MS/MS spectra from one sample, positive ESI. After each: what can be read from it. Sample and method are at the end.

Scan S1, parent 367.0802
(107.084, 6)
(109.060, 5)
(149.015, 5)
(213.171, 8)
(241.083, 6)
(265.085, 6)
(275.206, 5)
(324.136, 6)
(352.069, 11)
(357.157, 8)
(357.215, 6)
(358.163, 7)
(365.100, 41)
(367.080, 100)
Best ion formula, uncertain: C18H16NaO7+. This scan alone may not settle the call. Elutes at 294 s.

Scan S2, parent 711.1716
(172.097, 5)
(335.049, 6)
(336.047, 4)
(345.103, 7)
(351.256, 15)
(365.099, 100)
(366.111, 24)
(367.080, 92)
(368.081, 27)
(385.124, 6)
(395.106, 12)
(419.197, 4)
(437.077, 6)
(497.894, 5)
Best ion formula, uncertain: C36H32NaO14+. Confidence 0.83. Elutes at 295 s.

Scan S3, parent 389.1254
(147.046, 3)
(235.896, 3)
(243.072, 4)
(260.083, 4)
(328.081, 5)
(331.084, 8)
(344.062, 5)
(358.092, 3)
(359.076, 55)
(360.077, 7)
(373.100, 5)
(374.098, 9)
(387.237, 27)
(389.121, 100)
C20H21O8+; most likely C20H20O8 as [M+H]+. No structure assigned. This scan alone may not settle the call. Confidence 0.80. Elutes at 295 s.
Assigned peaks: 359.076 C18H15O8+ (C2H6 lost); 389.121 precursor

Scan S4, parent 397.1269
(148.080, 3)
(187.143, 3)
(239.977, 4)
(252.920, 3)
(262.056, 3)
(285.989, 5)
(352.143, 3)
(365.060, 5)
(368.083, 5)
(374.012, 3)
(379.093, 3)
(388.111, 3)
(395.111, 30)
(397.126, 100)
Best ion formula, uncertain: C20H22NaO7+. This scan alone may not settle the call. Elutes at 295 s.

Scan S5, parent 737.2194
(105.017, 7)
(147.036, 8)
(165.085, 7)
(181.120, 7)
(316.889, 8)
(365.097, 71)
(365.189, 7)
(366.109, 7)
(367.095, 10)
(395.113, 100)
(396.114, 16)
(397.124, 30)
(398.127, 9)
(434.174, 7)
Best ion formula, uncertain: C32H42NaO18+. This scan alone may not settle the call. Confidence 0.81. Elutes at 296 s.
Assigned peaks: 105.017 C3H5O4+

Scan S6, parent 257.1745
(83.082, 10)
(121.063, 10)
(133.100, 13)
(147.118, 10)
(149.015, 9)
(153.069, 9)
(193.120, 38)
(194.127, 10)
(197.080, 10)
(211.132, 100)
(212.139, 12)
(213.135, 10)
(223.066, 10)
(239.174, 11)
Best ion formula, uncertain: C14H25O4+. Confidence 0.70. Elutes at 298 s.
Assigned peaks: 121.063 C8H9O+; 133.100 C10H13+; 193.120 C12H17O2+ (C2H8O2 lost); 211.132 C12H19O3+ (C2H6O lost)

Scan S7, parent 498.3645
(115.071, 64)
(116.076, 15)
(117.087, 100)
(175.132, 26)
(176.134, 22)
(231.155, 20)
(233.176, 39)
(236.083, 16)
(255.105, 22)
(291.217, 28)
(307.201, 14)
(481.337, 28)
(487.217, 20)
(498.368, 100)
Neutral losses: NH3 to 481.337. No formula scored well. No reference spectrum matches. Elutes at 299 s.

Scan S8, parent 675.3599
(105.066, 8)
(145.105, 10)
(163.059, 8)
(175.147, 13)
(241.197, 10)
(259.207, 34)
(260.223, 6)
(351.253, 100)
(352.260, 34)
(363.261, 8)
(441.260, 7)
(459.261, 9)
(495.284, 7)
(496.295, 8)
Best ion formula, uncertain: C33H55O14+. This scan alone may not settle the call. Confidence 0.75. Elutes at 300 s.
Assigned peaks: 163.059 C6H11O5+; 175.147 C13H19+; 259.207 C18H27O+; 351.253 C21H35O4+; 459.261 C23H39O9+

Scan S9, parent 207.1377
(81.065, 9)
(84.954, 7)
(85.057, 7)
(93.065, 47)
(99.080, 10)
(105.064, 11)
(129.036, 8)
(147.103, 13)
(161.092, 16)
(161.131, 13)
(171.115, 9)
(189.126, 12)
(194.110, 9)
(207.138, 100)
Best ion formula, uncertain: C13H19O2+. Elutes at 303 s.

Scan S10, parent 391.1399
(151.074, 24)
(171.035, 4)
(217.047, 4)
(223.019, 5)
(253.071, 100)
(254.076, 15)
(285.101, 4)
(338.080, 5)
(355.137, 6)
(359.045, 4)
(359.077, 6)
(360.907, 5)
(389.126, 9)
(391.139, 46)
C20H23O8+; most likely C20H22O8 as [M+H]+. No structure assigned. Confidence 0.80. Elutes at 304 s.
Assigned peaks: 151.074 C9H11O2+; 217.047 C12H9O4+; 253.071 C12H13O6+; 391.139 precursor

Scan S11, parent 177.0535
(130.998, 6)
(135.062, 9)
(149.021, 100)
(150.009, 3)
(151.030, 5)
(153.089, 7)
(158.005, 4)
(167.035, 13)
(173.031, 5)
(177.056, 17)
Composition C10H9O3+; not identified further. This scan alone may not settle the call. Much of the strong signal is not assigned to this ion. Elutes at 306 s.

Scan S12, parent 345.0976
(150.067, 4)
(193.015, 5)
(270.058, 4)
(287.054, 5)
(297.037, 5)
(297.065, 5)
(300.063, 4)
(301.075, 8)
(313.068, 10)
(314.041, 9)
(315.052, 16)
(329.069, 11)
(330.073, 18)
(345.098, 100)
C18H17O7+; most likely C18H16O7 as [M+H]+. No structure assigned. Elutes at 307 s.

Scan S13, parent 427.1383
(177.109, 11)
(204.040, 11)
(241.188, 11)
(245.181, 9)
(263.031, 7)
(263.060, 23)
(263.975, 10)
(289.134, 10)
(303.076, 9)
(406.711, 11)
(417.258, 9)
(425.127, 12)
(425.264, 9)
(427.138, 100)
Best ion formula, uncertain: C21H24NaO8+. This scan alone may not settle the call. Elutes at 309 s.

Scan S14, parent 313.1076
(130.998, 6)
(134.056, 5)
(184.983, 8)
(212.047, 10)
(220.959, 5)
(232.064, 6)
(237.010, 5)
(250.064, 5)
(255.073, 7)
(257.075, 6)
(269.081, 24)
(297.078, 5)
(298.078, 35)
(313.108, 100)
C18H17O5+; most likely C18H16O5 as [M+H]+. No structure assigned. Elutes at 311 s.

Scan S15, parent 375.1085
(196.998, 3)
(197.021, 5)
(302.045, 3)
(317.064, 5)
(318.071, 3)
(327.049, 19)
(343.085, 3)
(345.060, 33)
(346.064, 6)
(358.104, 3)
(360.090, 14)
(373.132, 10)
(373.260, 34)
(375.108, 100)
Composition C19H19O8+; not identified further. Elutes at 313 s.

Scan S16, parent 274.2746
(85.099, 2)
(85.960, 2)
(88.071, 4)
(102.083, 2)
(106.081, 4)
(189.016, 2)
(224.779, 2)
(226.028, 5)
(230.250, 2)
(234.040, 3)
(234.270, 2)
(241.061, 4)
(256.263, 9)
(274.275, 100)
Best ion formula, uncertain: C16H36NO2+. Elutes at 320 s.

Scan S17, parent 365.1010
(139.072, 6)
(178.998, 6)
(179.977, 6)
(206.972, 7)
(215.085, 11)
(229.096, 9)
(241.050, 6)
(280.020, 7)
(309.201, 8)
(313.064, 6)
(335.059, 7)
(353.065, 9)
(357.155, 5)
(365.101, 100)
Best ion formula, uncertain: C19H18NaO6+. This scan alone may not settle the call. Elutes at 320 s.

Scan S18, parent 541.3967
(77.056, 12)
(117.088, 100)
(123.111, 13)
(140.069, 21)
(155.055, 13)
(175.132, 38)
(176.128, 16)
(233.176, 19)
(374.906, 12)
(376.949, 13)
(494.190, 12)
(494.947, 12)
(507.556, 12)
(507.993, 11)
Composition C27H57O10+; not identified further. This scan alone may not settle the call. Much of the strong signal is not assigned to this ion. Elutes at 321 s.

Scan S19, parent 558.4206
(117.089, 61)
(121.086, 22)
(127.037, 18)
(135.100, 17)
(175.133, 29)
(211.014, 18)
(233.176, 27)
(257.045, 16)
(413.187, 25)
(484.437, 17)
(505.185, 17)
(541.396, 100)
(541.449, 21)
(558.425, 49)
Best ion formula, uncertain: C27H60NO10+. Another ion of the same compound would help confirm this. Much of the strong signal is not assigned to this ion. Elutes at 323 s.

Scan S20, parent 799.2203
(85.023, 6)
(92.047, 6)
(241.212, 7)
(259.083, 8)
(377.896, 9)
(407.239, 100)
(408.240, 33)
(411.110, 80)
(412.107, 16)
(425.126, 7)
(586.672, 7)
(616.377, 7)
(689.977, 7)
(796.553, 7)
Composition C40H40NaO16+; not identified further. This scan alone may not settle the call. Elutes at 323 s.

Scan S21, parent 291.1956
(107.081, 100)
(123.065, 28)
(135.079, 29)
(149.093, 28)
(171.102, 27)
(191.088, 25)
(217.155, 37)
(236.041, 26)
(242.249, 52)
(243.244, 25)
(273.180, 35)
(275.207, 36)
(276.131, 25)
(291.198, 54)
Best ion formula, uncertain: C18H27O3+. Much of the strong signal is not assigned to this ion. Elutes at 325 s.

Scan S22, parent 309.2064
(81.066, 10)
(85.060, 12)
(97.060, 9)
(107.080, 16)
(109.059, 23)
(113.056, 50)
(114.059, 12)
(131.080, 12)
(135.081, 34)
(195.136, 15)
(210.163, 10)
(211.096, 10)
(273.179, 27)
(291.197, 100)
Composition C18H29O4+; not identified further. Elutes at 325 s.

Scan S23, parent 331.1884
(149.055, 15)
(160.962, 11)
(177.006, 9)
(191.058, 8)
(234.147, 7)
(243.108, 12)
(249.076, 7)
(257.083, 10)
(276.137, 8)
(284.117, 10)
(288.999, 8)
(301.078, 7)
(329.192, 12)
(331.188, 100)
Best ion formula, uncertain: C18H28NaO4+. Another ion of the same compound would help confirm this. Elutes at 325 s.

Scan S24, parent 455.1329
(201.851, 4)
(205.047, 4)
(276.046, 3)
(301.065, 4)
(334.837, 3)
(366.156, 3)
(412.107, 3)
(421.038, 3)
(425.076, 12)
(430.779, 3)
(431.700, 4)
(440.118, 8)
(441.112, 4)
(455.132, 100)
Best ion formula, uncertain: C22H24NaO9+. This scan alone may not settle the call. Elutes at 330 s.

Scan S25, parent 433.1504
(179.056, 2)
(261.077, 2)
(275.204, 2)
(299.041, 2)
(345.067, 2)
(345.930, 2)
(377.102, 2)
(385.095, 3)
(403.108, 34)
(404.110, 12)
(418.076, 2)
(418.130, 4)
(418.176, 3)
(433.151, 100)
C22H25O9+; most likely C22H24O9 as [M+H]+. No structure assigned. Elutes at 332 s.

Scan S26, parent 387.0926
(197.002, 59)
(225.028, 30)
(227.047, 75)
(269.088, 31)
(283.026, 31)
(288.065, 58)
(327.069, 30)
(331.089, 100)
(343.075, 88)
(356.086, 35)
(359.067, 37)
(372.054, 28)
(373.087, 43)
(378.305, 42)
Neutral losses: C2H4O2 to 327.069. No formula scored well. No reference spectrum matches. Elutes at 337 s.

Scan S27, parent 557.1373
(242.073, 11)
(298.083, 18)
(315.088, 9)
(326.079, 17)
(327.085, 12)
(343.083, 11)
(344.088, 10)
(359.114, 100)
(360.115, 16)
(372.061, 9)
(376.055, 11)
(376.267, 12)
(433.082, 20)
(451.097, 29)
Best ion formula, uncertain: C26H30KO11+. This scan alone may not settle the call. Confidence 0.72. Elutes at 337 s.
Assigned peaks: 343.083 C18H15O7+; 359.114 C19H19O7+

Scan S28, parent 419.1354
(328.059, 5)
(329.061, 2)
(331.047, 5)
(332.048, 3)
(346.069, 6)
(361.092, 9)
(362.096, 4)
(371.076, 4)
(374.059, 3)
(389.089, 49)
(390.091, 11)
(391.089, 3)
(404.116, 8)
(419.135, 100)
Composition C21H23O9+; not identified further. Elutes at 339 s.

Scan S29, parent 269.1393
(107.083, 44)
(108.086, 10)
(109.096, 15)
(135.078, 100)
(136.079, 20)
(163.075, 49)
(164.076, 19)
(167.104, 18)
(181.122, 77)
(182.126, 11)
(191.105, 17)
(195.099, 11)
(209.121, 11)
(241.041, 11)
Composition C14H21O5+; not identified further. This scan alone may not settle the call. Much of the strong signal is not assigned to this ion. Elutes at 341 s.

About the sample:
Species: Citrus sinensis
MS platform: maXis 4G
Material: leaf
Extract: ethanol (100%)
Study: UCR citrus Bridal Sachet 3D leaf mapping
